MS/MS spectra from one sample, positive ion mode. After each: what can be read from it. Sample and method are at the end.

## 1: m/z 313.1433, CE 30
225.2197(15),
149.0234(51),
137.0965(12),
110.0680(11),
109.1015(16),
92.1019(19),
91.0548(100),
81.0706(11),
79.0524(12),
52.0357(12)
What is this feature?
Likely Benzyl butyl phthalate, CCCCOC(=O)c1ccccc1C(=O)OCc1ccccc1 or a close isomer (C19H20O4, [M+H]+). Class: Benzene and substituted derivatives. Estimated probability 0.88. The spectrum may be mixed. RT = 3.7 min.
Annotated peaks: 81.0706: C6H9+; 91.0548: C7H7+; 109.1015: C8H13+; 137.0965: C9H13O+; 149.0234: C8H5O3+
Ranked candidates for C19H20O4 [M+H]+: Benzyl butyl phthalate, CCCCOC(=O)c1ccccc1C(=O)OCc1ccccc1 (0.88); none of these (0.12)

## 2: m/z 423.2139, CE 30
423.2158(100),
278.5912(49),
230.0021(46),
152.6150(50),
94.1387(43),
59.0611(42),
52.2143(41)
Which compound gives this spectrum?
Ion formula C24H32NaO5+; adduct and structure open. Another ion of the same compound would help confirm this. Much of the strong signal is not assigned to this ion. The spectrum may be mixed. RT = 3.7 min

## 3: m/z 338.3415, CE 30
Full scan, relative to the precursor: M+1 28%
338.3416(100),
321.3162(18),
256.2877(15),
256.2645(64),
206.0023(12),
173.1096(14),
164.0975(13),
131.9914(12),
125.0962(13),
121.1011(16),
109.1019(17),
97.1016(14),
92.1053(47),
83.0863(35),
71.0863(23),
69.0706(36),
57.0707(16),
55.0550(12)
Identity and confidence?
C22H44NO+; most likely C22H43NO as [M+H]+. No structure assigned. Estimated probability 0.71. RT = 3.7 min.
Annotated peaks: 55.0550: C4H7+; 57.0707: C4H9+; 69.0706: C5H9+; 71.0863: C5H11+; 83.0863: C6H11+; 97.1016: C7H13+; 109.1019: C8H13+; 121.1011: C9H13+; 125.0962: C8H13O+; 256.2645: C16H34NO+ loss of C6H10; 321.3162: C22H41O+ loss of NH3; 338.3416: C22H44NO+ precursor
Ranked candidates for C22H43NO [M+H]+: N-cyclohexylhexadecanamide, CCCCCCCCCCCCCCCC(=O)NC1CCCCC1 (0.11); none of these (0.89)

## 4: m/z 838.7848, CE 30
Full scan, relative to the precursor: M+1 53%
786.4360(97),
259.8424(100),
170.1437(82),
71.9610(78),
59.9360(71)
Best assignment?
Best ion formula, uncertain: C52H104NO6+. Much of the strong signal is not assigned to this ion. RT = 3.7 min

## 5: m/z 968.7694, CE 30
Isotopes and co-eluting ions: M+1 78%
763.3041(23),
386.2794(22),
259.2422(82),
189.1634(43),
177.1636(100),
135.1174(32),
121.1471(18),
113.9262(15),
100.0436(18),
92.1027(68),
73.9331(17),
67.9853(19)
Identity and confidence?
Best ion formula, uncertain: C63H102NO6+. A better scan would help confirm this. Estimated probability 0.87. RT = 3.7 min.
Annotated peaks: 135.1174: C10H15+; 177.1636: C13H21+; 189.1634: C14H21+; 259.2422: C19H31+
Ranked candidates for C63H98O6 [M+NH4]+: CC(C)C1C=C2CCC3C(C)(C(=O)OCC(COC(=O)C4(C)CCCC5(C)C6CCC(C(C)C)C=C6CCC45)OC(=O)C4(C)CCCC5(C)C6CCC(C(C)C)C=C6CCC45)CCCC3(C)C2CC1 (0.19); CC(C)C1C=C2CCC3C(C)(C(=O)OC(COC(=O)C4(C)CCCC5C4CCC4=CC(C(C)C)CCC45C)COC(=O)C4(C)CCCC5C4CCC4=CC(C(C)C)CCC45C)CCCC3(C)C2CC1 (0.10); CC(C)C1=CC2CCC3C(C)(C(=O)OCC(COC(=O)C4(C)CCCC5(C)C6CCC(C(C)C)=CC6CCC45)OC(=O)C4(C)CCCC5(C)C6CCC(C(C)C)=CC6CCC45)CCCC3(C)C2CC1 (0.03); none of these (0.68)

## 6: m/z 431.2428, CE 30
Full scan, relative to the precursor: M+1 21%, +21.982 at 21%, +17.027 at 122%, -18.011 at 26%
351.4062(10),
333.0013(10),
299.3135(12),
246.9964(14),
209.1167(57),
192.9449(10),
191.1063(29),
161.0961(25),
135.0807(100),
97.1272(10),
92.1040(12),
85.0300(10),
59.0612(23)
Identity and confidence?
Best ion formula, uncertain: C25H35O6+. Another ion of the same compound would help confirm this. Estimated probability 0.75. RT = 3.8 min.
Annotated peaks: 135.0807: C9H11O+; 161.0961: C11H13O+; 191.1063: C12H15O2+

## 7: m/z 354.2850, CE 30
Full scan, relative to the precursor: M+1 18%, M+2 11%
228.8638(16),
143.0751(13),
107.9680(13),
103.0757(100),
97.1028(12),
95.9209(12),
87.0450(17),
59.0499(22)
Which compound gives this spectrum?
Best ion formula, uncertain: C17H40NO6+. A better scan would help confirm this. Estimated probability 0.69. RT = 3.8 min.
Annotated peaks: 59.0499: C3H7O+; 87.0450: C4H7O2+; 103.0757: C5H11O2+
Ranked candidates for C17H36O6 [M+NH4]+: CCCCCCOCCOCCOCCOCCOCCOC (0.14); none of these (0.86)

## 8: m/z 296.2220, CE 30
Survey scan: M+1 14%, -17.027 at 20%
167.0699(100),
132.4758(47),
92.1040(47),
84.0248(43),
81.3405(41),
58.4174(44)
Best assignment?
Best ion formula, uncertain: C17H30NO3+. A better scan would help confirm this. Much of the strong signal is not assigned to this ion. RT = 3.8 min

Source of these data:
Source: Homo sapiens
Instrument: Thermo Q Exactive Orbitrap
Sample metadata: extract: MeOH:MeCN:H2O (5:3:2); method: lipidomics, positive mode; material: cultured CD34+-derived reticulocytes
Project: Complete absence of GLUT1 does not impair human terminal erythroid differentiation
